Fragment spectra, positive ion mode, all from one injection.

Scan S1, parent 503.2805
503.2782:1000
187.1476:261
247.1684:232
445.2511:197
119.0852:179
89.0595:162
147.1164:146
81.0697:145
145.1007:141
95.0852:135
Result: Small ions: 147.1164 C11H15+, 145.1007 C11H13+, 119.0852 C9H11+, 95.0852 C7H11+, 89.0595 C4H9O2+, 81.0697 C6H9+. Often a marker: 89.0595 (polyethylene glycol unit); isomers are possible. It comes off at 343 s.

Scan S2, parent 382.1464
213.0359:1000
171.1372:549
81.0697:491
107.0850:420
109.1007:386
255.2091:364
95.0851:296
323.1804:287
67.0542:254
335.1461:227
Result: Tentative composition C22H24NO3S+. It comes off at 333 s.
Assigned peaks: 213.0359 = C13H9OS+ | 109.1007 = C8H13+ | 107.0850 = C8H11+ | 95.0851 = C7H11+ | 81.0697 = C6H9+ | 67.0542 = C5H7+

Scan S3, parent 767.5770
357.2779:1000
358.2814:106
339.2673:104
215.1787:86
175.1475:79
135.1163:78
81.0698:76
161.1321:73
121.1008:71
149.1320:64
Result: Tentatively CC(CCC(=O)OC1CCC2(C)C(CCC3C2CC(O)C2(C)C(C(C)CCC(=O)O)CCC32)C1)C1CCC2C3CCC4CC(O)CCC4(C)C3CC(O)C12C or a related isomer (C48H78O7, [M+H]+). Class: Steroids and steroid derivatives. It comes off at 339 s.
Assigned peaks: 357.2779 = C24H37O2+ | 339.2673 = C24H35O+ | 215.1787 = C16H23+ | 175.1475 = C13H19+ | 161.1321 = C12H17+ | 149.1320 = C11H17+ | 135.1163 = C10H15+ | 121.1008 = C9H13+ | 81.0698 = C6H9+

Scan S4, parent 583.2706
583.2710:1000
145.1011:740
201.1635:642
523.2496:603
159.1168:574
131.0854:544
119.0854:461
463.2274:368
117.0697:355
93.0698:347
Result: Formula candidates: C24H43N2O14+, score 0.42. Mass differences fit C2H4O2 to 523.2496. Small ions: 159.1168 C12H15+, 145.1011 C11H13+, 131.0854 C10H11+, 119.0854 C9H11+, 117.0697 C9H9+, 93.0698 C7H9+. It comes off at 348 s.

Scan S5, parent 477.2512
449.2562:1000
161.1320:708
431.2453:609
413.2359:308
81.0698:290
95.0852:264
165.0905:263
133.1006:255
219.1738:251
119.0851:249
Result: Formula candidates: C25H38N2O5P+, score 0.15. Mass differences fit CO to 449.2562, CH2O2 to 431.2453, CH2O2 + H2O to 413.2359. Small ions: 161.1320 C12H17+, 119.0851 C9H11+, 95.0852 C7H11+, 81.0698 C6H9+. It comes off at 341 s.

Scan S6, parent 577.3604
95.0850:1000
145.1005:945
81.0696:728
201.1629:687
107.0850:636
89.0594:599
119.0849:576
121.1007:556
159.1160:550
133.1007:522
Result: Tentative composition C35H49N2O5+. A better scan would help confirm this. It comes off at 336 s.
Chance of each structure for C35H48N2O5 [M+H]+: 0.10 CC(CCC(=O)NC(Cc1c[nH]c2ccccc12)C(=O)O)C1CCC2C3CCC4CC(O)CCC4(C)C3CC(=O)C12C (in silico) | 0.06 CC(CCC(=O)NC(Cc1c[nH]c2ccccc12)C(=O)O)C1CCC2C3C(=O)CC4CC(O)CCC4(C)C3CCC12C | 0.84 something else
Assigned peaks: 201.1629 = C15H21+ | 159.1160 = C12H15+ | 145.1005 = C11H13+ | 121.1007 = C9H13+ | 119.0849 = C9H11+ | 107.0850 = C8H11+ | 95.0850 = C7H11+ | 81.0696 = C6H9+

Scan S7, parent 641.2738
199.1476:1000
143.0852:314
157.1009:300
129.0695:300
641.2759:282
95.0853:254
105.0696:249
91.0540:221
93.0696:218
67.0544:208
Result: Formula candidates: C38H41O9+, score 0.49; C26H45N2O16+, score 0.30. Small ions: 157.1009 C12H13+, 143.0852 C11H11+, 129.0695 C10H9+, 105.0696 C8H9+, 95.0853 C7H11+, 93.0696 C7H9+, 91.0540 C7H7+, 67.0544 C5H7+. Often a marker: 91.0540 (benzyl or tropylium); isomers are possible. It comes off at 333 s.

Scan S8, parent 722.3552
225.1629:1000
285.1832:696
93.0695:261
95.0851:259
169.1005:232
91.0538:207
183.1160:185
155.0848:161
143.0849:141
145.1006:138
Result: Formula candidates: C33H56NO16+, score 0.13. Small ions: 169.1005 C13H13+, 155.0848 C12H11+, 145.1006 C11H13+, 143.0849 C11H11+, 95.0851 C7H11+, 93.0695 C7H9+, 91.0538 C7H7+. Often a marker: 91.0538 (benzyl or tropylium); isomers are possible. It comes off at 345 s.

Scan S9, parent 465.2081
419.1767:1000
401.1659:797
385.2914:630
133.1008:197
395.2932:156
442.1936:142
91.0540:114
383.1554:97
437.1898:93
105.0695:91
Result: Small ions: 105.0695 C8H9+, 91.0540 C7H7+. It comes off at 343 s.

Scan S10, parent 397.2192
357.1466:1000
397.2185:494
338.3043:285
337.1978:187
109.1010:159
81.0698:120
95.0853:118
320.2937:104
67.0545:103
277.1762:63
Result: Ion C19H34NaO7+, likely [M+Na]+ of C19H34O7; structure open. Much of the strong signal is not assigned to this ion. It comes off at 332 s.

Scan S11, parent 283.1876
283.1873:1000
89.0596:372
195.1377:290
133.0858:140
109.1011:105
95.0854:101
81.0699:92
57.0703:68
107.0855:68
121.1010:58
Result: Ion C14H28NaO4+, likely [M+Na]+ of C14H28O4; structure open. It comes off at 351 s.
Assigned peaks: 283.1873 = C14H28NaO4+ precursor | 195.1377 = C12H19O2+ | 121.1010 = C9H13+ | 109.1011 = C8H13+ | 107.0855 = C8H11+ | 95.0854 = C7H11+ | 81.0699 = C6H9+ | 57.0703 = C4H9+

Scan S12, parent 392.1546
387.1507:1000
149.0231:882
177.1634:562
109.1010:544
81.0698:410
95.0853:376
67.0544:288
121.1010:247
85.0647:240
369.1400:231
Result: Small ions: 121.1010 C9H13+, 109.1010 C8H13+, 95.0853 C7H11+, 85.0647 C5H9O+, 81.0698 C6H9+, 67.0544 C5H7+. It comes off at 332 s.

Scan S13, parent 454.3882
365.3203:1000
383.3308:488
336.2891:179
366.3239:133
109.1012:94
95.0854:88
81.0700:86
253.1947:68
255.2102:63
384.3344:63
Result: Likely 5beta-cholestane-3alpha,7alpha,12alpha,26-tetrol, CC(CO)CCCC(C)C1CCC2C3C(O)CC4CC(O)CCC4(C)C3CC(O)C12C or a close isomer (C27H48O4, [M+NH4]+). Class: Steroids and steroid derivatives. It comes off at 348 s.
Chance of each structure for C27H48O4 [M+NH4]+: 0.11 Cholestane-3,7,12,25-tetrol, CC(CCCC(C)(C)O)C1CCC2C3C(O)CC4CC(O)CCC4(C)C3CC(O)C12C | 0.08 5beta-cholestane-3alpha,7alpha,12alpha,26-tetrol, CC(CO)CCCC(C)C1CCC2C3C(O)CC4CC(O)CCC4(C)C3CC(O)C12C | 0.05 5beta-cholestane-3alpha,7alpha,12alpha,24-tetrol, CC(C)C(O)CCC(C)C1CCC2C3C(O)CC4CC(O)CCC4(C)C3CC(O)C12C | 0.03 5beta-Cholestane-3alpha,7alpha,12alpha,23-tetrol, CC(C)CC(O)CC(C)C1CCC2C3C(O)CC4CC(O)CCC4(C)C3CC(O)C12C | 0.73 something else
Assigned peaks: 383.3308 = C27H43O+ | 365.3203 = C27H41+ | 336.2891 = C21H38NO2+ | 109.1012 = C8H13+ | 95.0854 = C7H11+ | 81.0700 = C6H9+

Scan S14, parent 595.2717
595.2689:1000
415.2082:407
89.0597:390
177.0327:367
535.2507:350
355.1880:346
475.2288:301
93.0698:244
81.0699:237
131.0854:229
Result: Tentative composition C28H44NaO12+. Another ion of the same compound would help confirm this. It comes off at 348 s.
Assigned peaks: 595.2689 = C28H44NaO12+ precursor | 535.2507 = C26H40NaO10+ | 475.2288 = C24H36NaO8+ | 415.2082 = C22H32NaO6+ | 355.1880 = C20H28NaO4+ | 131.0854 = C10H11+ | 93.0698 = C7H9+ | 89.0597 = C4H9O2+ | 81.0699 = C6H9+

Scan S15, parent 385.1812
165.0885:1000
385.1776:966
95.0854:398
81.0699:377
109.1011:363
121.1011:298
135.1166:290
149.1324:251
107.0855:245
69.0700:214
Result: Small ions: 149.1324 C11H17+, 135.1166 C10H15+, 121.1011 C9H13+, 109.1011 C8H13+, 107.0855 C8H11+, 95.0854 C7H11+, 81.0699 C6H9+, 69.0700 C5H9+. It comes off at 351 s.

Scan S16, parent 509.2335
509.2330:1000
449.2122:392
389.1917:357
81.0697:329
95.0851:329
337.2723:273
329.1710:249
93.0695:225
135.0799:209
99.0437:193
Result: Ion C24H38NaO10+, likely [M+Na]+ of C24H38O10; structure open. It comes off at 335 s.
Assigned peaks: 509.2330 = C24H38NaO10+ precursor | 449.2122 = C22H34NaO8+ | 389.1917 = C20H30NaO6+ | 329.1710 = C18H26NaO4+ | 135.0799 = C9H11O+ | 99.0437 = C5H7O2+ | 95.0851 = C7H11+ | 93.0695 = C7H9+ | 81.0697 = C6H9+

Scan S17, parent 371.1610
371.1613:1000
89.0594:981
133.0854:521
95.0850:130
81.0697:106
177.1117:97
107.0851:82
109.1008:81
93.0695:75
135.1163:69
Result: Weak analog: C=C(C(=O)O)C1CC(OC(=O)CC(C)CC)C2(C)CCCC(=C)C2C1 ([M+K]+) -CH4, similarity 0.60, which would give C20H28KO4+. Formula candidates: C18H28O6P+, score 0.33; C20H23N2O5+, score 0.10. Small ions: 135.1163 C10H15+, 109.1008 C8H13+, 107.0851 C8H11+, 95.0850 C7H11+, 93.0695 C7H9+, 89.0594 C4H9O2+, 81.0697 C6H9+. Often a marker: 89.0594 (polyethylene glycol unit); isomers are possible. It comes off at 336 s.

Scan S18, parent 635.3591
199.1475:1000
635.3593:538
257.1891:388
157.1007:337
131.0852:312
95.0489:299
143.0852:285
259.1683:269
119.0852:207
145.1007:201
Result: Ion C29H56NaO13+, likely [M+Na]+ of C29H56O13; structure open. Another ion of the same compound would help confirm this. It comes off at 341 s.
Assigned peaks: 635.3593 = C29H56NaO13+ precursor | 259.1683 = C17H23O2+ | 257.1891 = C18H25O+ | 199.1475 = C15H19+ | 157.1007 = C12H13+ | 145.1007 = C11H13+ | 143.0852 = C11H11+ | 131.0852 = C10H11+ | 119.0852 = C9H11+ | 95.0489 = C6H7O+

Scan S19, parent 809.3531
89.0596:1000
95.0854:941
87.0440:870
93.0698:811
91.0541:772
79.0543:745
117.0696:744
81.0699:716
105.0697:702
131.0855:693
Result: Small ions: 131.0855 C10H11+, 117.0696 C9H9+, 105.0697 C8H9+, 95.0854 C7H11+, 93.0698 C7H9+, 91.0541 C7H7+, 89.0596 C4H9O2+, 87.0440 C4H7O2+, 81.0699 C6H9+, 79.0543 C6H7+. Often a marker: 91.0541 (benzyl or tropylium), 89.0596 (polyethylene glycol unit); isomers are possible. It comes off at 350 s.

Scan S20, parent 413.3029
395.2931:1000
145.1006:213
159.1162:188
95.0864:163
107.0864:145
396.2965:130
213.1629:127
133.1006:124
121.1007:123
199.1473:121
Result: Tentative composition C27H41O3+. Class: Steroids and steroid derivatives. A better scan would help confirm this. It comes off at 338 s.
Assigned peaks: 395.2931 = C27H39O2+ | 213.1629 = C16H21+ | 199.1473 = C15H19+ | 159.1162 = C12H15+ | 145.1006 = C11H13+ | 121.1007 = C9H13+ | 95.0864 = C7H11+

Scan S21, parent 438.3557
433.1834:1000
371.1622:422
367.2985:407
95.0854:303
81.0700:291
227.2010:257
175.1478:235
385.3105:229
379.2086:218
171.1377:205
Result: The ion is C26H48NO4+. It comes off at 347 s.
Assigned peaks: 385.3105 = C26H41O2+ | 367.2985 = C26H39O+ | 227.2010 = C14H27O2+ | 175.1478 = C13H19+ | 171.1377 = C10H19O2+ | 95.0854 = C7H11+ | 81.0700 = C6H9+

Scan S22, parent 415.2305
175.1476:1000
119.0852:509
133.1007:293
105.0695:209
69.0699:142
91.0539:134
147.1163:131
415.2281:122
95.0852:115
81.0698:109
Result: Ion C21H35O8+, likely [M+H]+ of C21H34O8; structure open. It comes off at 343 s.
Chance of each structure for C21H34O8 [M+H]+: 0.11 CC(=O)OC(C)C=CC1=C(C)CC(OC2OC(CO)C(O)C(O)C2O)CC1(C)C (in silico) | 0.89 something else
Assigned peaks: 415.2281 = C21H35O8+ precursor | 175.1476 = C13H19+ | 147.1163 = C11H15+ | 119.0852 = C9H11+ | 105.0695 = C8H9+ | 95.0852 = C7H11+ | 91.0539 = C7H7+ | 81.0698 = C6H9+ | 69.0699 = C5H9+

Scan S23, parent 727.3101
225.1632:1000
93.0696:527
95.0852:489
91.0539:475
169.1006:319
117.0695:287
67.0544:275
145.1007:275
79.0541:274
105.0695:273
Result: Formula candidates: C42H47O11+, score 0.50; C30H51N2O18+, score 0.09. Small ions: 169.1006 C13H13+, 145.1007 C11H13+, 117.0695 C9H9+, 105.0695 C8H9+, 95.0852 C7H11+, 93.0696 C7H9+, 91.0539 C7H7+, 79.0541 C6H7+, 67.0544 C5H7+. Often a marker: 91.0539 (benzyl or tropylium); isomers are possible. It comes off at 344 s.

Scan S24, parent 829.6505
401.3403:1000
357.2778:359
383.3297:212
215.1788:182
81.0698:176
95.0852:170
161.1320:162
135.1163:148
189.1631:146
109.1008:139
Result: Small ions: 161.1320 C12H17+, 135.1163 C10H15+, 109.1008 C8H13+, 95.0852 C7H11+, 81.0698 C6H9+. It comes off at 342 s.

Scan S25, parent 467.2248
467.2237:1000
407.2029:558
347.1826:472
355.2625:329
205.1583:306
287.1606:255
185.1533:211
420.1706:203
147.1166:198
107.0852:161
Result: Ion C22H36NaO9+, likely [M+Na]+ of C22H36O9; structure open. It comes off at 331 s.
Assigned peaks: 467.2237 = C22H36NaO9+ precursor | 407.2029 = C20H32NaO7+ | 347.1826 = C18H28NaO5+ | 287.1606 = C16H24NaO3+ | 205.1583 = C14H21O+ | 185.1533 = C11H21O2+ | 147.1166 = C11H15+ | 107.0852 = C8H11+

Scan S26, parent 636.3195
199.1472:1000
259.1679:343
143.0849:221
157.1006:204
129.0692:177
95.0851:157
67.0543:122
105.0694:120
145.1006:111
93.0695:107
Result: Formula candidates: C29H50NO14+, score 0.22. Small ions: 157.1006 C12H13+, 145.1006 C11H13+, 143.0849 C11H11+, 129.0692 C10H9+, 105.0694 C8H9+, 95.0851 C7H11+, 93.0695 C7H9+, 67.0543 C5H7+. It comes off at 334 s.

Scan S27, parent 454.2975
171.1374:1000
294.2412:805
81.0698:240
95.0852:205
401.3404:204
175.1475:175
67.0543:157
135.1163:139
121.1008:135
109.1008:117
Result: Tentative composition C25H44NO4S+. It comes off at 343 s.
Chance of each structure for C25H45NO5S [M+H-H2O]+: 0.30 CCC1C(O)C2C3CCC(C(C)CCNS(=O)(=O)O)C3(C)CCC2C2(C)CCC(O)CC12 | 0.70 something else
Assigned peaks: 294.2412 = C18H32NO2+ | 175.1475 = C13H19+ | 171.1374 = C10H19O2+ | 135.1163 = C10H15+ | 121.1008 = C9H13+ | 109.1008 = C8H13+ | 95.0852 = C7H11+ | 81.0698 = C6H9+ | 67.0543 = C5H7+

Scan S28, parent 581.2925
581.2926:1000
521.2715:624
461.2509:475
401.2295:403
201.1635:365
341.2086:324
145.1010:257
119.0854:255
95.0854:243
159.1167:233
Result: Ion C28H46NaO11+, likely [M+Na]+ of C28H46O11; structure open. Another ion of the same compound would help confirm this. It comes off at 348 s.
Assigned peaks: 581.2926 = C28H46NaO11+ precursor | 521.2715 = C26H42NaO9+ | 401.2295 = C22H34NaO5+ | 341.2086 = C20H30NaO3+ | 201.1635 = C15H21+ | 159.1167 = C12H15+ | 145.1010 = C11H13+ | 119.0854 = C9H11+ | 95.0854 = C7H11+

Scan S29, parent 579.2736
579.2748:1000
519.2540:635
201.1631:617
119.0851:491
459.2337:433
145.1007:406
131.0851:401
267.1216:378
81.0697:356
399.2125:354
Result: Tentative composition C28H44NaO11+. It comes off at 341 s.
Assigned peaks: 579.2748 = C28H44NaO11+ precursor | 519.2540 = C26H40NaO9+ | 459.2337 = C24H36NaO7+ | 399.2125 = C22H32NaO5+ | 267.1216 = C14H19O5+ | 201.1631 = C15H21+ | 145.1007 = C11H13+ | 131.0851 = C10H11+ | 119.0851 = C9H11+ | 81.0697 = C6H9+

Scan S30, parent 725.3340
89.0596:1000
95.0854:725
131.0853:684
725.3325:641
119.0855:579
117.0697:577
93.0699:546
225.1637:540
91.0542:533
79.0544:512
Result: Formula candidates: C31H53N2O17+, score 0.22; C36H53O15+, score 0.16; C34H54NaO15+, score 0.08. Small ions: 131.0853 C10H11+, 119.0855 C9H11+, 117.0697 C9H9+, 95.0854 C7H11+, 93.0699 C7H9+, 91.0542 C7H7+, 89.0596 C4H9O2+, 79.0544 C6H7+. Often a marker: 91.0542 (benzyl or tropylium), 89.0596 (polyethylene glycol unit); isomers are possible. It comes off at 349 s.

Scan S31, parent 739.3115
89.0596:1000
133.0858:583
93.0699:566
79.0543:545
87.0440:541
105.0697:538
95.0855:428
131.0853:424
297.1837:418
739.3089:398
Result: Formula candidates: C31H51N2O18+, score 0.69; C43H47O11+, score 0.17; C34H52NaO16+, score 0.13. If C31H51N2O18+: peaks explained: 297.1837 C20H25O2+, 131.0853 C10H11+, 105.0697 C8H9+, 95.0855 C7H11+, 93.0699 C7H9+, 89.0596 C4H9O2+, 87.0440 C4H7O2+, 79.0543 C6H7+. It comes off at 350 s.

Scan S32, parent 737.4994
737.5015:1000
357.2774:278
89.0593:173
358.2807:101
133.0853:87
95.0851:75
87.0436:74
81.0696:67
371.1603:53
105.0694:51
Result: [M+Na]+ of C36H74O13, probably PPG (12), CC(O)COC(C)COC(C)COC(C)COC(C)COC(C)COC(C)COC(C)COC(C)COC(C)COC(C)COC(C)CO. Class: Organooxygen compounds. Another ion of the same compound would help confirm this. It comes off at 345 s.
Assigned peaks: 737.5015 = C36H74NaO13+ precursor | 105.0694 = C8H9+ | 95.0851 = C7H11+ | 89.0593 = C4H9O2+ from *COC(C)CO | 87.0436 = C4H7O2+ | 81.0696 = C6H9+

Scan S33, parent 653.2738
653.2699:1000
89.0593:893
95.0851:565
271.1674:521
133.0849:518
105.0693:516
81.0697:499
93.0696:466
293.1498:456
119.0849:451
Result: Small ions: 119.0849 C9H11+, 105.0693 C8H9+, 95.0851 C7H11+, 93.0696 C7H9+, 89.0593 C4H9O2+, 81.0697 C6H9+. Often a marker: 89.0593 (polyethylene glycol unit); isomers are possible. It comes off at 337 s.

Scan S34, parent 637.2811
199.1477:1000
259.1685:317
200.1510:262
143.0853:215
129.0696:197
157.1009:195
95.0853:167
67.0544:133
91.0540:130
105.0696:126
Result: Tentative composition C30H46NaO13+. It comes off at 332 s.
Assigned peaks: 259.1685 = C17H23O2+ | 199.1477 = C15H19+ | 157.1009 = C12H13+ | 143.0853 = C11H11+ | 129.0696 = C10H9+ | 105.0696 = C8H9+ | 95.0853 = C7H11+ | 91.0540 = C7H7+ | 67.0544 = C5H7+

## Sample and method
Organism: Homo sapiens
Instrument: Q Exactive
Study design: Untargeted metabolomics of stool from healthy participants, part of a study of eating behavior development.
This injection: extract: ethanol-water (9:1); clinical group: healthy; method: C18 RP-UHPLC, Q Exactive, positive mode; material: stool
Dataset: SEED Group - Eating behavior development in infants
